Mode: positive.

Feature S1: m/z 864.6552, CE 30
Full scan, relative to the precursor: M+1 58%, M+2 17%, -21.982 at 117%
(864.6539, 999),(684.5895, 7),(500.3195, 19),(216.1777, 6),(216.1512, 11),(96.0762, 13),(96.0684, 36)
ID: The ion is C48H91NNaO10+. tR 6.0 min.

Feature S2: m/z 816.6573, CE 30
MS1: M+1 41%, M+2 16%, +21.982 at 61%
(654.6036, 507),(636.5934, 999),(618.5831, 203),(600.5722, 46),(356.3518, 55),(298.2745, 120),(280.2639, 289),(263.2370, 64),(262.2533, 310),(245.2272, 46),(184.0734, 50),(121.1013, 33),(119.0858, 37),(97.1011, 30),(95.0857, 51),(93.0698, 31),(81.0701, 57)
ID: Tentatively the lipid HexCer 40:1;O4 (C46H89NO10, [M+H]+). Estimated probability 0.68. tR 6.0 min.
Peak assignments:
  m/z 81.0701 C6H9+
  m/z 95.0857 C7H11+
  m/z 245.2272 C18H29+
  m/z 262.2533 C18H32N+
  m/z 263.2370 C18H31O+
  m/z 280.2639 C18H34NO+
  m/z 298.2745 C18H36NO2+
  m/z 356.3518 C22H46NO2+
  m/z 618.5831 C40H76NO3+
  m/z 636.5934 C40H78NO4+
  m/z 654.6036 C40H80NO5+

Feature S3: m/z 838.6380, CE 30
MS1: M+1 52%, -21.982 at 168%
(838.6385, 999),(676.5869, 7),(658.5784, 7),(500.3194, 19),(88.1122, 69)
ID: Likely formula C46H89NO10 ([M+Na]+, ion C46H89NNaO10+). Estimated probability 0.84. tR 6.1 min.
Peak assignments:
  m/z 88.1122 C5H14N+
  m/z 500.3194 C24H47NNaO8+
  m/z 676.5869 C40H79NNaO5+
  m/z 838.6385 precursor

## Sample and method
Sample origin: Arabidopsis thaliana
Instrument: Thermo Q Exactive HF hybrid Orbitrap
Material: plant tissue
Method: lipidomics, CSH C18, positive mode
Study: Arabidopsis Nit1 knockout metabolomics
Accession: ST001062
